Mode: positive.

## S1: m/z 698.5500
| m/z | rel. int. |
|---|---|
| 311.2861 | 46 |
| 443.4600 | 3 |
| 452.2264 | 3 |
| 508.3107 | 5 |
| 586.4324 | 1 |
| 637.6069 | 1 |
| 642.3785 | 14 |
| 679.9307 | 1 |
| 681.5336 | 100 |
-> Reads as inorganic or metal-containing ion. (p = 0.80). Elutes at 40.7 min.

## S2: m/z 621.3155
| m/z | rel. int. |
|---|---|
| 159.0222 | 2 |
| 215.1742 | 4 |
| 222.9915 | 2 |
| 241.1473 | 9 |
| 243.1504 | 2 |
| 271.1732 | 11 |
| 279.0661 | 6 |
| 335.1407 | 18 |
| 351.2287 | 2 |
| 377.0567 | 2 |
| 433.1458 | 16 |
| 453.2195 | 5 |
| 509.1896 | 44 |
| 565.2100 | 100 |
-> The ion is C33H51O7P2+. A better scan would help confirm this. Elutes at 39.3 min.

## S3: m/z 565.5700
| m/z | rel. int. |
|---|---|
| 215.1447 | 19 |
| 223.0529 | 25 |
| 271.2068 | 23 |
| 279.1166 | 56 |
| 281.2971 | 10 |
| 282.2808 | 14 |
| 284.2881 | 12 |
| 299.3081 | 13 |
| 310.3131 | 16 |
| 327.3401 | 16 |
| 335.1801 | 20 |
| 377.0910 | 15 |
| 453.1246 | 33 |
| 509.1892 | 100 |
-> Best ion formula, uncertain: C36H73N2O2+. Elutes at 40.1 min.

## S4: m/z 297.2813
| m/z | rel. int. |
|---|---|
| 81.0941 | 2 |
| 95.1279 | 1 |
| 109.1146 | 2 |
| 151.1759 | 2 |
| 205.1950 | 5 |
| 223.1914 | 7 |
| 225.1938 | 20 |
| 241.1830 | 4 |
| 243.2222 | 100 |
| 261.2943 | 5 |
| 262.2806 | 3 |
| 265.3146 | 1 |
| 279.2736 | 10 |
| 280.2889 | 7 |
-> Best ion formula, uncertain: C19H37O2+. A better scan would help confirm this. Much of the strong signal is not assigned to this ion. Elutes at 38.9 min.

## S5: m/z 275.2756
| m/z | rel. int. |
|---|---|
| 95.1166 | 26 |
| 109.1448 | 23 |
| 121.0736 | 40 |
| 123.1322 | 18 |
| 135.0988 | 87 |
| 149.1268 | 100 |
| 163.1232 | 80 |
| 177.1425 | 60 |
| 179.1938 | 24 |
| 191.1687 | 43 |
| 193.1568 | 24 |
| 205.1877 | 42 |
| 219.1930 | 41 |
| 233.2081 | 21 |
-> The ion is C20H35+. A better scan would help confirm this. Much of the strong signal is not assigned to this ion. Elutes at 41.5 min.

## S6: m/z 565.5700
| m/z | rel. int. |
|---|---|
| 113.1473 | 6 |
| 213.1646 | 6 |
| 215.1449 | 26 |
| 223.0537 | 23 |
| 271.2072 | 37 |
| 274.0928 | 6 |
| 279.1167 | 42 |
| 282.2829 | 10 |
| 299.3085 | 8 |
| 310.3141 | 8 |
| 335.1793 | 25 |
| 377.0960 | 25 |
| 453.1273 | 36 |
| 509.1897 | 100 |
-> Best ion formula, uncertain: C36H73N2O2+. Elutes at 39.0 min.

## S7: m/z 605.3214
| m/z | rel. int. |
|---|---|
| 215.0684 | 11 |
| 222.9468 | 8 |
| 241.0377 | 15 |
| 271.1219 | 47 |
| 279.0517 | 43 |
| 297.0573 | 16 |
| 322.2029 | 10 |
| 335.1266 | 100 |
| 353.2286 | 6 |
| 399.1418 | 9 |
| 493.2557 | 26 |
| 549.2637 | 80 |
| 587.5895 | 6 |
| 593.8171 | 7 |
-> The ion is C33H51O6P2+. A better scan would help confirm this. Elutes at 40.4 min.

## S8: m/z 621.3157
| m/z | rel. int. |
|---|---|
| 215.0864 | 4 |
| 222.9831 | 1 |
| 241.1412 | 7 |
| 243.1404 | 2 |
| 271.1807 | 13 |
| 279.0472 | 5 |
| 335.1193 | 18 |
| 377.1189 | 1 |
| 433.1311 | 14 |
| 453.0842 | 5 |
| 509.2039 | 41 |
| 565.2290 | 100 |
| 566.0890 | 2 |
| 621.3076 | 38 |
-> The ion is C33H51O7P2+. A better scan would help confirm this. Much of the strong signal is not assigned to this ion. Elutes at 38.3 min.

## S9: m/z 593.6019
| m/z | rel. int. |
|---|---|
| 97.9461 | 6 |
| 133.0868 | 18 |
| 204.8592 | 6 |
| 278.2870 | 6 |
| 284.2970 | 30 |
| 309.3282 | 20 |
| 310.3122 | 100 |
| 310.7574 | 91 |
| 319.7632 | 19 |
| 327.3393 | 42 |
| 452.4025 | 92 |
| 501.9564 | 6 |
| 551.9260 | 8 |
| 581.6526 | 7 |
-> [M+H]+ of C38H76N2O2; a weak lead is CCCCCCCCCCCCCCCCCC(=O)NCCNC(=O)CCCCCCCCCCCCCCCCC or something close to it. Elutes at 40.7 min.

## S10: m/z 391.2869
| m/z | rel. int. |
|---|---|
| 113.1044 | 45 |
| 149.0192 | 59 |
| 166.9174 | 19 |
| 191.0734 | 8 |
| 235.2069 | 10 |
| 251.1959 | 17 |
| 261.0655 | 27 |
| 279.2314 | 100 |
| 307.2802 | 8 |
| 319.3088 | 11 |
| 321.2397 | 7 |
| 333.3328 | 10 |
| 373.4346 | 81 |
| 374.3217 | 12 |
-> Best ion formula, uncertain: C24H39O4+. A better scan would help confirm this. Much of the strong signal is not assigned to this ion. Elutes at 39.7 min.

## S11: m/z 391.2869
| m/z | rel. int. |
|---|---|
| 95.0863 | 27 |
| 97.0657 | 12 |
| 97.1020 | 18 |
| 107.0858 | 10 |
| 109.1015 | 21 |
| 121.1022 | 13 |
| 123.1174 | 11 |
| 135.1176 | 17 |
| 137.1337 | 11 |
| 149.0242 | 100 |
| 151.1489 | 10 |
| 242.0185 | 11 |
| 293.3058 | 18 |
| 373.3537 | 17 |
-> Likely formula C24H38O4 ([M+H]+, ion C24H39O4+). (p = 0.76). Elutes at 39.7 min.
Annotated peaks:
  151.1489 C11H19+
  149.0242 C8H5O3+
  137.1337 C10H17+
  135.1176 C10H15+
  123.1174 C9H15+
  121.1022 C9H13+
  109.1015 C8H13+
  107.0858 C8H11+
  97.1020 C7H13+
  97.0657 C6H9O+
  95.0863 C7H11+

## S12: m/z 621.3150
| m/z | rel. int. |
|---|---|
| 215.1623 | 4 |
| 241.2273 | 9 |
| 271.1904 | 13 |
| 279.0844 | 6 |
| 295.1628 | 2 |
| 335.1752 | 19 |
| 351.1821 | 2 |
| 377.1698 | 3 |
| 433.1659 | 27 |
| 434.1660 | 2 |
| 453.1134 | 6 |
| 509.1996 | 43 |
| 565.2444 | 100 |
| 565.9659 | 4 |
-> The ion is C33H51O7P2+. A better scan would help confirm this. Elutes at 40.3 min.

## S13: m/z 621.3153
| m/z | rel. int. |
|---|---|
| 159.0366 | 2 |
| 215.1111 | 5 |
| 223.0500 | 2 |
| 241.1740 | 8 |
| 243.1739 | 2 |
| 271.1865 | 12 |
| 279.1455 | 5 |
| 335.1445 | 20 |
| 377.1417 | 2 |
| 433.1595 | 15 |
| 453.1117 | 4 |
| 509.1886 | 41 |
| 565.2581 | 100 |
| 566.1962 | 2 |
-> The ion is C33H51O7P2+. A better scan would help confirm this. Elutes at 41.4 min.

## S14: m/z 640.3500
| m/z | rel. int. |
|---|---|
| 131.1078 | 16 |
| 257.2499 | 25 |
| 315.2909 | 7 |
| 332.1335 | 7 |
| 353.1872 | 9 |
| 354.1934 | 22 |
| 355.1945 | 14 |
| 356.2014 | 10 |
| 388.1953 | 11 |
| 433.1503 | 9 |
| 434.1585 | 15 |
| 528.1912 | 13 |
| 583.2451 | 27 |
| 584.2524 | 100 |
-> By mass alone: 131.1078 C7H15O2+. No confident formula. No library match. Elutes at 39.0 min.

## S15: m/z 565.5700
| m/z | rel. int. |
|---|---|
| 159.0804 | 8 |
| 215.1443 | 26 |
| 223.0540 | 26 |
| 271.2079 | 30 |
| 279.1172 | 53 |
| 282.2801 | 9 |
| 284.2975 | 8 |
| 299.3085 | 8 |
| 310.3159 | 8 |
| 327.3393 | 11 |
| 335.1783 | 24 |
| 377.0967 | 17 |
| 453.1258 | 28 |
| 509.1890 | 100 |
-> Best ion formula, uncertain: C36H73N2O2+. Elutes at 41.2 min.

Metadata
Organism: Mus musculus
Mass spectrometer: LTQ Orbitrap Velos
Preparation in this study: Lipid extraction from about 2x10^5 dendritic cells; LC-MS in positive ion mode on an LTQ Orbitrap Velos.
This injection: method: lipidomics, positive mode, LTQ Orbitrap Velos; time: 12 h; material: dendritic cells; treatment: mock inoculum
Study: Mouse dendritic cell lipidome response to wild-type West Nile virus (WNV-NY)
Tags: omics, proteomics, West Nile virus
MassIVE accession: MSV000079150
